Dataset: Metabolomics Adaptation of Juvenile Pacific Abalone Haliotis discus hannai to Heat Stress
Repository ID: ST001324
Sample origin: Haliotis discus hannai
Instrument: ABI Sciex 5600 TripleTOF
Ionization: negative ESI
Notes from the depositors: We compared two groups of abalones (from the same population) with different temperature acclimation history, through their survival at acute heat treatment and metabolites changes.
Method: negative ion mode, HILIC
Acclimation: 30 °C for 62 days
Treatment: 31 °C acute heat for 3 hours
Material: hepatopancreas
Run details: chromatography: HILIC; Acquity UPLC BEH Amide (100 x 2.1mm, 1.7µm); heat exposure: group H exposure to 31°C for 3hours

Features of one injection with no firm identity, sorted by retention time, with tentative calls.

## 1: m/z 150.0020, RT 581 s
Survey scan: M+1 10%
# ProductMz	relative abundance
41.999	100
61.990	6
Formula candidates: C4H5FNO2S- (score 0.81, explains 58%); C7H4NOS- (score 0.19, explains 58%). If right, neutral C4H6FNO2S, [M-H]-. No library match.

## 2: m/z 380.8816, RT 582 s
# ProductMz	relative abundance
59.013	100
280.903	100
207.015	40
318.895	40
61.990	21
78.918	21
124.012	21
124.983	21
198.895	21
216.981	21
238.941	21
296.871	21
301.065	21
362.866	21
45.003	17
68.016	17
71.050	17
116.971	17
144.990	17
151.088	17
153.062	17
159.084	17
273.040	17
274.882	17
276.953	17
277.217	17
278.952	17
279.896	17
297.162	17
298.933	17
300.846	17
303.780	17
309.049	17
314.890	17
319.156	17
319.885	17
By mass alone: 68.016 C3H2NO-, 59.013 C2H3O2-. Formula: undetermined. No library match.

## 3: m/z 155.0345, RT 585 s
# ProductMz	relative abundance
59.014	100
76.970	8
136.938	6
C7H7O4-; most likely C7H8O4 as [M-H]-. No structure assigned. Estimated probability 0.85.
Candidates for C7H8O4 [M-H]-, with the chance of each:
- 0.07 5-(Acetyloxymethyl)-5H-furan-2-one, CC(=O)OCC1C=CC(=O)O1
- 0.06 [(2R)-4-methyl-5-oxo-2H-furan-2-yl] acetate, CC(=O)OC1C=C(C)C(=O)O1
- 0.03 [(2R)-3-methyl-5-oxo-2H-furan-2-yl] acetate, CC(=O)OC1OC(=O)C=C1C
- 0.84 something else
Fragment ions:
- 59.014: C2H3O2- (loss of C5H4O2)

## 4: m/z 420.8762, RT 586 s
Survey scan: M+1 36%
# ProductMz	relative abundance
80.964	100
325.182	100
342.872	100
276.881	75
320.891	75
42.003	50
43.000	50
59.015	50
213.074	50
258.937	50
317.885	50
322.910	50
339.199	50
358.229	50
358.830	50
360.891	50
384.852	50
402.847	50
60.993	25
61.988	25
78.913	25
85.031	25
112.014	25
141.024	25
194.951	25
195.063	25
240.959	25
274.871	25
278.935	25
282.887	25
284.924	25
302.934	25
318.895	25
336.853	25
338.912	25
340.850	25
By mass alone: 85.031 C4H5O2-, 59.015 C2H3O2-. Formula: undetermined. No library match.

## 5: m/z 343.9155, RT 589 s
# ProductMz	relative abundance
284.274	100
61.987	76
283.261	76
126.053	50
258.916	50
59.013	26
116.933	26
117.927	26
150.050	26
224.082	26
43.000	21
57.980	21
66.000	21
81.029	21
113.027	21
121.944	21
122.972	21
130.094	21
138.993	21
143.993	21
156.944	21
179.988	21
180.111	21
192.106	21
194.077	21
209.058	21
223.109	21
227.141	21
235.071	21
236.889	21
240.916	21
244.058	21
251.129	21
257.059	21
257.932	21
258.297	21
By mass alone: 59.013 C2H3O2-. Formula: undetermined. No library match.

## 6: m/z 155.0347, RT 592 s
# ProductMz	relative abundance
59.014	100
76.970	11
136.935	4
C7H7O4-; most likely C7H8O4 as [M-H]-. No structure assigned. Estimated probability 0.85.
Candidates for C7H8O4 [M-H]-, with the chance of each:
- 0.07 5-(Acetyloxymethyl)-5H-furan-2-one, CC(=O)OCC1C=CC(=O)O1
- 0.06 [(2R)-4-methyl-5-oxo-2H-furan-2-yl] acetate, CC(=O)OC1C=C(C)C(=O)O1
- 0.03 [(2R)-3-methyl-5-oxo-2H-furan-2-yl] acetate, CC(=O)OC1OC(=O)C=C1C
- 0.84 something else
Fragment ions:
- 59.014: C2H3O2- (loss of C5H4O2)

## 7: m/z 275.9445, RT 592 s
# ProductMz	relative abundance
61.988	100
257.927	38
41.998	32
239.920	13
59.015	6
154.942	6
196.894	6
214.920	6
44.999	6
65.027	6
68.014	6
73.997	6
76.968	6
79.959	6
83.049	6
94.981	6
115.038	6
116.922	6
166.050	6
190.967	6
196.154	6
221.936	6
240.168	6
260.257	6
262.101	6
By mass alone: 68.014 C3H2NO-, 59.015 C2H3O2-. Formula: undetermined. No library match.

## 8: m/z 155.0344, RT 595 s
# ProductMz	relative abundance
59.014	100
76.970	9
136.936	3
C7H7O4-; most likely C7H8O4 as [M-H]-. No structure assigned. Estimated probability 0.85.
Candidates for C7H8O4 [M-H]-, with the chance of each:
- 0.07 5-(Acetyloxymethyl)-5H-furan-2-one, CC(=O)OCC1C=CC(=O)O1
- 0.06 [(2R)-4-methyl-5-oxo-2H-furan-2-yl] acetate, CC(=O)OC1C=C(C)C(=O)O1
- 0.03 [(2R)-3-methyl-5-oxo-2H-furan-2-yl] acetate, CC(=O)OC1OC(=O)C=C1C
- 0.84 something else
Fragment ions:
- 59.014: C2H3O2- (loss of C5H4O2)

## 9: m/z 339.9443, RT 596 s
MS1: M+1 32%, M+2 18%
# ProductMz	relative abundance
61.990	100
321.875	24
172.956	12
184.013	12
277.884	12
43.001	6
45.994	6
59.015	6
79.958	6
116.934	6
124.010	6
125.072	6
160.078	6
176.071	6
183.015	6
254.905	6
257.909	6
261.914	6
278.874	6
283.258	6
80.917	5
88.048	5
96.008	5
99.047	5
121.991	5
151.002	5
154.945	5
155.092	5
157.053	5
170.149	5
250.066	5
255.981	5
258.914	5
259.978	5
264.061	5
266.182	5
By mass alone: 99.047 C5H7O2-, 59.015 C2H3O2-. Formula: undetermined. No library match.

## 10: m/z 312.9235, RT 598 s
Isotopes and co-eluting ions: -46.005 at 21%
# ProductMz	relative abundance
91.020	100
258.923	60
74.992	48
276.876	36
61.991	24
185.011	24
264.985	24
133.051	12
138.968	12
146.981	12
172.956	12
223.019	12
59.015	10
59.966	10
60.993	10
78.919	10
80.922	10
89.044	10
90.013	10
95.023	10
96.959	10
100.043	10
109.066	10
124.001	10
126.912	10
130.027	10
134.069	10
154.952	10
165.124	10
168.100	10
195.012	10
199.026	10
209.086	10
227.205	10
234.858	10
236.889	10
By mass alone: 100.043 C4H6NO2-, 59.015 C2H3O2-. Formula: undetermined. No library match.

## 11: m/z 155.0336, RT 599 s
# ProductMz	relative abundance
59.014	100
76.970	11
C7H7O4-; most likely C7H8O4 as [M-H]-. No structure assigned. Estimated probability 0.85.
Candidates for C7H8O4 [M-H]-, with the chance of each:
- 0.07 5-(Acetyloxymethyl)-5H-furan-2-one, CC(=O)OCC1C=CC(=O)O1
- 0.06 [(2R)-4-methyl-5-oxo-2H-furan-2-yl] acetate, CC(=O)OC1C=C(C)C(=O)O1
- 0.03 [(2R)-3-methyl-5-oxo-2H-furan-2-yl] acetate, CC(=O)OC1OC(=O)C=C1C
- 0.84 something else
Fragment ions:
- 59.014: C2H3O2- (loss of C5H4O2)

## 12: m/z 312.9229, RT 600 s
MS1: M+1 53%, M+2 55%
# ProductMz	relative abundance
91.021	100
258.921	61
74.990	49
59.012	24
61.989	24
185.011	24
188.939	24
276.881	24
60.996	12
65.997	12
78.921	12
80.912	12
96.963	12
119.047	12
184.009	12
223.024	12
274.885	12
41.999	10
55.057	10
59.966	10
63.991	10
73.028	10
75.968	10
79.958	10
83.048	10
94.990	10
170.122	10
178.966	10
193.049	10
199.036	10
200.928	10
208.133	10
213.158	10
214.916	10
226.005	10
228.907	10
By mass alone: 55.057 C4H7-. Formula: undetermined. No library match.

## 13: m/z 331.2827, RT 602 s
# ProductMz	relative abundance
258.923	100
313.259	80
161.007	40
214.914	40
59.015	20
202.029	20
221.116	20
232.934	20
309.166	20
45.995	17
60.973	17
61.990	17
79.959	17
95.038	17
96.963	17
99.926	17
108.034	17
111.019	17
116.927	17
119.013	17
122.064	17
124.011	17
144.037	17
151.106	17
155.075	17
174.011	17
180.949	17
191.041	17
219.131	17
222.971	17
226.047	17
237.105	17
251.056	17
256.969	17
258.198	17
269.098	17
By mass alone: 111.019 C4H3N2O2-, 59.015 C2H3O2-. Formula: undetermined. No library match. The spectrum may be mixed.

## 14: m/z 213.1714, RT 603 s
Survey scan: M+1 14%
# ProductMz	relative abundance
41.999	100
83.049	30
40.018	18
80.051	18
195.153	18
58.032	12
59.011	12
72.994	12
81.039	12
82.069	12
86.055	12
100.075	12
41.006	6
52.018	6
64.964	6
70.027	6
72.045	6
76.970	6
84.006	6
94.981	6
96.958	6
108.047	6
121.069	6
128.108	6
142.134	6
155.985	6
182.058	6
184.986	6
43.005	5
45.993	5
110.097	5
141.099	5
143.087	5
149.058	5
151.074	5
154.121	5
By mass alone: 72.045 C3H6NO-, 40.018 C2H2N-. Formula candidates: C10H21N4O- (score 0.19, explains 45%). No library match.

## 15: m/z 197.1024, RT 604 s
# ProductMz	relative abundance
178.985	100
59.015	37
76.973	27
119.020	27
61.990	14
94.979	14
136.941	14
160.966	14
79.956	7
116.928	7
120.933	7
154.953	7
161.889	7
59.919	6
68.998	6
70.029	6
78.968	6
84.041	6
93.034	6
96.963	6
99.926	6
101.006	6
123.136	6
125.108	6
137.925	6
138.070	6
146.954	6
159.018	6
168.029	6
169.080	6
Best ion formula, uncertain: C7H17O6-. Much of the strong signal is not assigned to this ion.
